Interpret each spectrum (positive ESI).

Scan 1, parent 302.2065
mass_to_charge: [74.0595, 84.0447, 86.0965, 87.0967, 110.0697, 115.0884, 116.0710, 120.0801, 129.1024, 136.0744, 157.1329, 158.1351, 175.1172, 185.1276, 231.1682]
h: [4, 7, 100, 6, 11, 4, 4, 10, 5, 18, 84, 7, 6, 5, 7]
ion: ["C3H8NO+", "C4H6NO+", "C5H12N+", null, "C5H8N3+", null, null, null, "C6H13N2O+", "C8H10NO+", "C8H17N2O+", null, null, "C9H17N2O2+", "C11H23N2O3+ (loss of C3H5NO)"]
ID: Tentatively Ala-Ile-Val, CCC(C)C(NC(=O)C(C)N)C(=O)NC(C(=O)O)C(C)C or a related isomer (C14H27N3O4, [M+H]+). Estimated probability 0.55. It comes off at 2.3 min.
Ranked candidates for C14H27N3O4 [M+H]+: Ala-Ile-Val, CCC(C)C(NC(=O)C(C)N)C(=O)NC(C(=O)O)C(C)C (0.55); Ala-Leu-Val, CC(C)CC(NC(=O)C(C)N)C(=O)NC(C(=O)O)C(C)C (0.06); other (0.39)

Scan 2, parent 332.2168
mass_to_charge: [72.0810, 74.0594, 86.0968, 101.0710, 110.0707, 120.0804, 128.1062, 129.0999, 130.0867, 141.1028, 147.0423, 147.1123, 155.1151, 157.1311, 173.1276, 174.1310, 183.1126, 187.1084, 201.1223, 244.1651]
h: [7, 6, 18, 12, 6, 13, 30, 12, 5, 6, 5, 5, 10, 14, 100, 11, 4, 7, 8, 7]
ion: ["C4H10N+", "C3H8NO+", "C5H12N+", "C4H9N2O+", "C5H8N3+", null, "C7H14NO+", null, null, null, "C9H7O2+", "C6H15N2O2+", null, null, "C8H17N2O2+", null, "C9H15N2O2+", null, "C9H17N2O3+", null]
ID: Likely formula C15H29N3O5 ([M+H]+, ion C15H30N3O5+). Estimated probability 0.95. It comes off at 2.3 min.
Ranked candidates for C15H29N3O5 [M+H]+: Thr-Val-Ile, CCC(C)C(NC(=O)C(NC(=O)C(N)C(C)O)C(C)C)C(=O)O (0.19); Thr-Val-Leu, CC(C)CC(NC(=O)C(NC(=O)C(N)C(C)O)C(C)C)C(=O)O (0.17); other (0.64)

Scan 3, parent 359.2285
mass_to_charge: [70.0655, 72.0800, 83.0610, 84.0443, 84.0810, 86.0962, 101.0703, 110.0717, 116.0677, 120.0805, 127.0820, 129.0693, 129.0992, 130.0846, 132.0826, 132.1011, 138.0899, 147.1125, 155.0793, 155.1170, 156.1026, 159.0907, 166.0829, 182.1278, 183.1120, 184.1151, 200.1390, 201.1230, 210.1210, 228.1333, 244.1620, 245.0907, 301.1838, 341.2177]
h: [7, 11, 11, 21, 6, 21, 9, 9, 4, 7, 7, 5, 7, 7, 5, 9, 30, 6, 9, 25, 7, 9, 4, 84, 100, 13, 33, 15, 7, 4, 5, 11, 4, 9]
ion: ["C4H8N+", "C4H10N+", null, "C4H6NO+", "C5H10N+", "C5H12N+", "C4H9N2O+", null, null, null, null, "C10H9+", null, "C6H12NO2+", null, "C6H14NO2+", "C8H12NO+", "C6H15N2O2+", "C7H11N2O2+", "C8H15N2O+", null, "C10H11N2+", null, "C9H16N3O+", "C9H15N2O2+", null, null, "C9H17N2O3+", "C10H16N3O2+", "C10H18N3O3+", null, null, "C13H25N4O4+ (loss of C3H6O)", "C16H29N4O4+ (loss of H2O)"]
ID: Tentatively Gln-Val-Leu, CC(C)CC(NC(=O)C(NC(=O)C(N)CCC(N)=O)C(C)C)C(=O)O or a related isomer (C16H30N4O5, [M+H]+). Estimated probability 0.52. It comes off at 2.3 min.
Ranked candidates for C16H30N4O5 [M+H]+: Gln-Val-Leu, CC(C)CC(NC(=O)C(NC(=O)C(N)CCC(N)=O)C(C)C)C(=O)O (0.37); Gln-Val-Ile, CCC(C)C(NC(=O)C(NC(=O)C(N)CCC(N)=O)C(C)C)C(=O)O (0.11); other (0.52)

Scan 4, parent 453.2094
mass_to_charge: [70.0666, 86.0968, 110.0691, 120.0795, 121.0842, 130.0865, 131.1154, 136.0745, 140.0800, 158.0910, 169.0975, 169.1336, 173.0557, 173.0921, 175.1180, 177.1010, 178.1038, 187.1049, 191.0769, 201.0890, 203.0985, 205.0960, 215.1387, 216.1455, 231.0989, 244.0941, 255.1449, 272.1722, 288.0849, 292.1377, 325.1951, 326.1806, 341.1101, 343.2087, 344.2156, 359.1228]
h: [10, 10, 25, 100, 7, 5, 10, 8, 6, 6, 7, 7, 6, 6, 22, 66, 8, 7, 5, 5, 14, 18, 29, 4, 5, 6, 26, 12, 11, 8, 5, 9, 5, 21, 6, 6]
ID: Low-mass fragments fit 169.1336 C9H17N2O+, 86.0968 C5H12N+. It comes off at 2.4 min.

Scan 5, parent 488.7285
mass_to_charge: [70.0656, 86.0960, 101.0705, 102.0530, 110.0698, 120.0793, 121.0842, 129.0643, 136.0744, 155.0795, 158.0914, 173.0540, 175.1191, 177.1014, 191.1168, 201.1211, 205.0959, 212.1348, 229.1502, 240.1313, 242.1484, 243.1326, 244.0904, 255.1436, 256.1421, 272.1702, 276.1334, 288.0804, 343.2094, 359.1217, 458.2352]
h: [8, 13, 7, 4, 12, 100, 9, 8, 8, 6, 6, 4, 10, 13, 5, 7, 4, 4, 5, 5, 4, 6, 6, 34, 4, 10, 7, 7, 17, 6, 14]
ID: Low-mass fragments fit 129.0643 C5H9N2O2+, 101.0705 C4H9N2O+, 86.0960 C5H12N+, 70.0656 C4H8N+. It comes off at 2.6 min.

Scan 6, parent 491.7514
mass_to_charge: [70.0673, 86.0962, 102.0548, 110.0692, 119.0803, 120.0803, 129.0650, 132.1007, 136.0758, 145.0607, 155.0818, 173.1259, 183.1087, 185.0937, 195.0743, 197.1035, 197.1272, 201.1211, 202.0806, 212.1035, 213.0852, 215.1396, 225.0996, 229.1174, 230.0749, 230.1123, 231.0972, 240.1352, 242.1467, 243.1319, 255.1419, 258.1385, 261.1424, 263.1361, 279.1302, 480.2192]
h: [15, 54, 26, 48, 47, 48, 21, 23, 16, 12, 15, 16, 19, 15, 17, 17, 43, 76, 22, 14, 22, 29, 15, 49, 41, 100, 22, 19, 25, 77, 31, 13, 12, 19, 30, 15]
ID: Low-mass fragments fit 136.0758 C8H10NO+, 119.0803 C4H11N2O2+, 102.0548 C4H8NO2+, 86.0962 C5H12N+. Possible markers: 136.0758 (tyrosine immonium), 86.0962 (leucine or isoleucine immonium). It comes off at 2.6 min.

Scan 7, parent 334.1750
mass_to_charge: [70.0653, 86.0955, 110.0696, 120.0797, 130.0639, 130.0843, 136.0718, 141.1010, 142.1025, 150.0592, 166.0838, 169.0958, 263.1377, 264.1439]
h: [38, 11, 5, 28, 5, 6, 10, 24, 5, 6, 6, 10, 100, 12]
ion: ["C4H8N+", "C5H12N+", "C5H8N3+", null, "C9H8N+", "C6H12NO2+", null, "C7H13N2O+", null, null, null, "C8H13N2O2+", "C14H19N2O3+ (loss of C3H5NO)", null]
ID: Likely Ala-Pro-Phe, CC(N)C(=O)N1CCCC1C(=O)NC(Cc1ccccc1)C(=O)O or a close isomer (C17H23N3O4, [M+H]+). Estimated probability 0.72. It comes off at 2.6 min.
Ranked candidates for C17H23N3O4 [M+H]+: Ala-Pro-Phe, CC(N)C(=O)N1CCCC1C(=O)NC(Cc1ccccc1)C(=O)O (0.72); other (0.28)

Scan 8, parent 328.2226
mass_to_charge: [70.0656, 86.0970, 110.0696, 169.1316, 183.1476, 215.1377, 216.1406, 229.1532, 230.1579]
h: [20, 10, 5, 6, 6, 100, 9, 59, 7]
ion: ["C4H8N+", "C5H12N+", "C5H8N3+", "C9H17N2O+", "C10H19N2O+", "C10H19N2O3+", null, "C11H21N2O3+ (loss of C5H9NO)", null]
ID: Tentatively CCC(C)C(NC(=O)C1CCCN1C(=O)C(N)C(C)C)C(=O)O or a related isomer (C16H29N3O4, [M+H]+). Estimated probability 0.52. It comes off at 2.6 min.
Ranked candidates for C16H29N3O4 [M+H]+: CCC(C)C(NC(=O)C1CCCN1C(=O)C(N)C(C)C)C(=O)O (0.32); Diprotin B, CC(C)CC(NC(=O)C1CCCN1C(=O)C(N)C(C)C)C(=O)O (0.21); Ile-Pro-Val, CCC(C)C(N)C(=O)N1CCCC1C(=O)NC(C(=O)O)C(C)C (0.04); other (0.43)

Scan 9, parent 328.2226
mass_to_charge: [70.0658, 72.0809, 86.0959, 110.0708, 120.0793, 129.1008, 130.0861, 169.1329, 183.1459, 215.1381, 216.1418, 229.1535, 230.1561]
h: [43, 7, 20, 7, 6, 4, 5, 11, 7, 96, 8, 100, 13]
ion: [null, "C4H10N+", "C5H12N+", "C5H8N3+", null, "C6H13N2O+", "C6H12NO2+", "C9H17N2O+", null, "C10H19N2O3+", null, "C11H21N2O3+ (loss of C5H9NO)", null]
ID: Tentatively CCC(C)C(NC(=O)C1CCCN1C(=O)C(N)C(C)C)C(=O)O or a related isomer (C16H29N3O4, [M+H]+). Estimated probability 0.52. It comes off at 2.6 min.
Ranked candidates for C16H29N3O4 [M+H]+: CCC(C)C(NC(=O)C1CCCN1C(=O)C(N)C(C)C)C(=O)O (0.32); Diprotin B, CC(C)CC(NC(=O)C1CCCN1C(=O)C(N)C(C)C)C(=O)O (0.21); Ile-Pro-Val, CCC(C)C(N)C(=O)N1CCCC1C(=O)NC(C(=O)O)C(C)C (0.04); other (0.43)

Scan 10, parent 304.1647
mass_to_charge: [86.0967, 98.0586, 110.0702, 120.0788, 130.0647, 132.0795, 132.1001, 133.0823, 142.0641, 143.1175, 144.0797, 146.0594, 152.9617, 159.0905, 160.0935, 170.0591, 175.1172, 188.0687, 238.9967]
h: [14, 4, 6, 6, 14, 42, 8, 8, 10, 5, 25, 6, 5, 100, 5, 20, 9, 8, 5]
ion: ["C5H12N+", "C5H8NO+", "C5H8N3+", null, "C9H8N+", "C9H10N+", "C6H14NO2+", null, "C10H8N+", "C7H15N2O+", "C10H10N+", "C9H8NO+", null, "C10H11N2+", null, "C11H8NO+", null, "C11H10NO2+", null]
ID: Likely tryptophylvaline, CC(C)C(NC(=O)C(N)Cc1c[nH]c2ccccc12)C(=O)O or a close isomer (C16H21N3O3, [M+H]+). Estimated probability 0.71. It comes off at 2.6 min.
Ranked candidates for C16H21N3O3 [M+H]+: tryptophylvaline, CC(C)C(NC(=O)C(N)Cc1c[nH]c2ccccc12)C(=O)O (0.71); other (0.29)

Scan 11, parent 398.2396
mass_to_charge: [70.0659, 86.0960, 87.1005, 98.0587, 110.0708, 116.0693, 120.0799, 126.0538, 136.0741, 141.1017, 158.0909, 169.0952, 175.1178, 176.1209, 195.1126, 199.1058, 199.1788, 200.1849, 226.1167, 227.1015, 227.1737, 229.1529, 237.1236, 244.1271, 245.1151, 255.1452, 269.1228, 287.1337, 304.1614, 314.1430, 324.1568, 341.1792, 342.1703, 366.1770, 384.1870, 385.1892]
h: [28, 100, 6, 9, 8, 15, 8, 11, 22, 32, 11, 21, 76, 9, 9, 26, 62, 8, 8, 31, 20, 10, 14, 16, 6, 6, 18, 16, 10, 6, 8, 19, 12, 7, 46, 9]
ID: Low-mass fragments fit 158.0909 C6H12N3O2+, 141.1017 C7H13N2O+, 116.0693 C5H10NO2+, 86.0960 C5H12N+. Possible markers: 86.0960 (leucine or isoleucine immonium). It comes off at 2.7 min.

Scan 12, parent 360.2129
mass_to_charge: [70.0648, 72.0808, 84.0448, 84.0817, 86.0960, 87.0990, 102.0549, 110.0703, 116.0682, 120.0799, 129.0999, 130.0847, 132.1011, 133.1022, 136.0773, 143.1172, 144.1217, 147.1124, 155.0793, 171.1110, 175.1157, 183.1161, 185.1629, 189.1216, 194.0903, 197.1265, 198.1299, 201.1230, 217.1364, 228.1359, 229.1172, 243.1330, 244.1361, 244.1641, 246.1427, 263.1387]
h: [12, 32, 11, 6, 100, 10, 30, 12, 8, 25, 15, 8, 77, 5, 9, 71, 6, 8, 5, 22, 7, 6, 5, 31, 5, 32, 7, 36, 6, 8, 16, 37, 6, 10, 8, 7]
ion: ["C4H8N+", "C4H10N+", "C4H6NO+", null, "C5H12N+", null, "C4H8NO2+", "C5H8N3+", null, null, null, "C6H12NO2+", "C6H14NO2+", null, null, "C7H15N2O+", null, "C6H15N2O2+", "C7H11N2O2+", "C8H15N2O2+", null, "C14H15+", "C10H21N2O+", "C8H17N2O3+", "C9H12N3O2+", "C10H17N2O2+", null, "C9H17N2O3+", null, "C15H18NO+", "C10H17N2O4+", "C11H19N2O4+", null, "C11H22N3O3+", "C10H20N3O4+", "C14H19N2O3+ (loss of C2H11NO3)"]
ID: Tentatively Glu-Leu-Val, CC(C)CC(NC(=O)C(N)CCC(=O)O)C(=O)NC(C(=O)O)C(C)C or a related isomer (C16H29N3O6, [M+H]+). Estimated probability 0.51. It comes off at 2.8 min.
Ranked candidates for C16H29N3O6 [M+H]+: Val-Glu-Leu, CC(C)CC(NC(=O)C(CCC(=O)O)NC(=O)C(N)C(C)C)C(=O)O (0.11); Glu-Leu-Val, CC(C)CC(NC(=O)C(N)CCC(=O)O)C(=O)NC(C(=O)O)C(C)C (0.06); Val-Glu-Ile, CCC(C)C(NC(=O)C(CCC(=O)O)NC(=O)C(N)C(C)C)C(=O)O (0.06); Glu-Val-Leu, CC(C)CC(NC(=O)C(NC(=O)C(N)CCC(=O)O)C(C)C)C(=O)O (0.04); Glu-Ile-Val, CCC(C)C(NC(=O)C(N)CCC(=O)O)C(=O)NC(C(=O)O)C(C)C (0.03); other (0.70)

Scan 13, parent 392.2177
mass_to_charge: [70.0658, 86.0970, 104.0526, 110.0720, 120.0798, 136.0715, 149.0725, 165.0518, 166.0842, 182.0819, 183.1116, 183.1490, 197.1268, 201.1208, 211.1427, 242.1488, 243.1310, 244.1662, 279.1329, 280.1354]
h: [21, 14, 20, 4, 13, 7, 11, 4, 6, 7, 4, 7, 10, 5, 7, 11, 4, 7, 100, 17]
ion: [null, null, null, null, null, "C3H10N3O3+", null, null, "C9H12NO2+", null, "C9H15N2O2+", "C10H19N2O+", "C10H17N2O2+", "C9H17N2O3+", "C11H19N2O2+", "C11H20N3O3+", "C11H19N2O4+", null, "C14H19N2O4+", null]
ID: Tentatively Ile-Pro-Tyr, CCC(C)C(N)C(=O)N1CCCC1C(=O)NC(Cc1ccc(O)cc1)C(=O)O or a related isomer (C20H29N3O5, [M+H]+). Estimated probability 0.52. It comes off at 2.8 min.
Ranked candidates for C20H29N3O5 [M+H]+: Ile-Pro-Tyr, CCC(C)C(N)C(=O)N1CCCC1C(=O)NC(Cc1ccc(O)cc1)C(=O)O (0.21); Leu-Pro-Tyr, CC(C)CC(N)C(=O)N1CCCC1C(=O)NC(Cc1ccc(O)cc1)C(=O)O (0.09); other (0.70)

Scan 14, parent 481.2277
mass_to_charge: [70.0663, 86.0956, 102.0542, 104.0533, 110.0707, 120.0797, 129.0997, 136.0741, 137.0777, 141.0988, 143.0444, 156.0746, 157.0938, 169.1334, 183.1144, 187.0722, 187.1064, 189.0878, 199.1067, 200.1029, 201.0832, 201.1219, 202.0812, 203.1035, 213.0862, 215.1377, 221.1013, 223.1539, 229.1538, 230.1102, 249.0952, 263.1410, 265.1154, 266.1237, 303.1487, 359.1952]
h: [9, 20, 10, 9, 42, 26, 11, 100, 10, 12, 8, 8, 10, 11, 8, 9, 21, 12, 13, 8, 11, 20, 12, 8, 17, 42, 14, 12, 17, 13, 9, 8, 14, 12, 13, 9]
ion: [null, "C5H12N+", "C4H8NO2+", null, "C5H8N3+", null, null, "C8H10NO+", null, null, "C5H7N2O3+", "C6H10N3O2+", null, "C9H17N2O+", "C14H15+", null, "C8H15N2O3+", "C10H11N3O+•", "C9H15N2O3+", null, null, "C9H17N2O3+", "C7H12N3O4+", null, "C9H13N2O4+", "C10H19N2O3+", null, null, "C11H21N2O3+", null, null, "C19H19O+", "C13H17N2O4+", "C13H18N2O4+•", null, "C20H27N2O4+"]
ID: Best ion formula, uncertain: C22H33N4O8+. This scan alone may not settle the call. Estimated probability 0.54. It comes off at 2.8 min.

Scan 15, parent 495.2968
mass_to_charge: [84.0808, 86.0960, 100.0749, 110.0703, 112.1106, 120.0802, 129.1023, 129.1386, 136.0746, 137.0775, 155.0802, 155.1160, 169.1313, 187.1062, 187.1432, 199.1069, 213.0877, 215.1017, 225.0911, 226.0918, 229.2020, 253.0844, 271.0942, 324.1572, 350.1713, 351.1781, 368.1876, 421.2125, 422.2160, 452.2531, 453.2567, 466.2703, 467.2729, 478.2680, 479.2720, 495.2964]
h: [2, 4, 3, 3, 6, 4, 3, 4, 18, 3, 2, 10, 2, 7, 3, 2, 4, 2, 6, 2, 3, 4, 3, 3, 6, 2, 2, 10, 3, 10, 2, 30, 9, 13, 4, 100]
ion: ["C5H10N+", "C5H12N+", "C5H10NO+", "C5H8N3+", "C7H14N+", null, "C6H13N2O+", "C7H17N2+", "C8H10NO+", null, "C7H11N2O2+", "C8H15N2O+", "C9H17N2O+", "C8H15N2O3+", "C9H19N2O2+", "C9H15N2O3+", "C12H11N3O+•", "C9H15N2O4+", null, null, null, "C16H13O3+", null, "C20H22NO3+", null, "C20H23N4O2+", null, null, null, "C26H34N3O4+ (loss of C2H5N)", null, null, null, "C28H36N3O4+ (loss of NH3)", null, "C28H39N4O4+ (precursor)"]
ID: Likely formula C28H38N4O4 ([M+H]+, ion C28H39N4O4+). Estimated probability 0.92. It comes off at 2.8 min.
Ranked candidates for C28H38N4O4 [M+H]+: O=C1CC2NCCCNCCCCN(CCCN1)C(=O)CCc1ccc(O)c(c1)Oc1ccc2cc1 (in silico) (0.14); O=C1CC2NCCCNCCCCN(CCCN1)C(=O)C(Cc1ccc(O)cc1)c1cc2ccc1O (in silico) (0.03); other (0.83)

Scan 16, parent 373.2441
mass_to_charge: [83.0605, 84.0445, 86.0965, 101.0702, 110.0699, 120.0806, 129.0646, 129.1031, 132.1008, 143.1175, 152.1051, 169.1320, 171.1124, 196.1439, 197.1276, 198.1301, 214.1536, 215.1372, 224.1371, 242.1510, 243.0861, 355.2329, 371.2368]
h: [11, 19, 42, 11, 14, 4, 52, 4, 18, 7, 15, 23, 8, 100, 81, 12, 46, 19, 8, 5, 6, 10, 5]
ion: ["C4H7N2+", "C4H6NO+", "C5H12N+", "C4H9N2O+", "C5H8N3+", null, "C5H9N2O2+", null, "C6H14NO2+", "C7H15N2O+", "C9H14NO+", "C9H17N2O+", "C8H15N2O2+", "C10H18N3O+", "C10H17N2O2+", null, "C10H20N3O2+", "C10H19N2O3+", "C11H18N3O2+", null, null, "C17H31N4O4+ (loss of H2O)", null]
ID: Tentatively Gln-Leu-Ile, CCC(C)C(NC(=O)C(CC(C)C)NC(=O)C(N)CCC(N)=O)C(=O)O or a related isomer (C17H32N4O5, [M+H]+). Estimated probability 0.52. It comes off at 2.9 min.
Ranked candidates for C17H32N4O5 [M+H]+: Gln-Ile-Leu, CCC(C)C(NC(=O)C(N)CCC(N)=O)C(=O)NC(CC(C)C)C(=O)O (0.13); Gln-Leu-Leu, CC(C)CC(NC(=O)C(CC(C)C)NC(=O)C(N)CCC(N)=O)C(=O)O (0.12); Gln-Leu-Ile, CCC(C)C(NC(=O)C(CC(C)C)NC(=O)C(N)CCC(N)=O)C(=O)O (0.08); Gln-Ile-Ile, CCC(C)C(NC(=O)C(NC(=O)C(N)CCC(N)=O)C(C)CC)C(=O)O (0.06); other (0.61)

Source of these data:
Organism: Mus musculus
Instrument: impact
Preparation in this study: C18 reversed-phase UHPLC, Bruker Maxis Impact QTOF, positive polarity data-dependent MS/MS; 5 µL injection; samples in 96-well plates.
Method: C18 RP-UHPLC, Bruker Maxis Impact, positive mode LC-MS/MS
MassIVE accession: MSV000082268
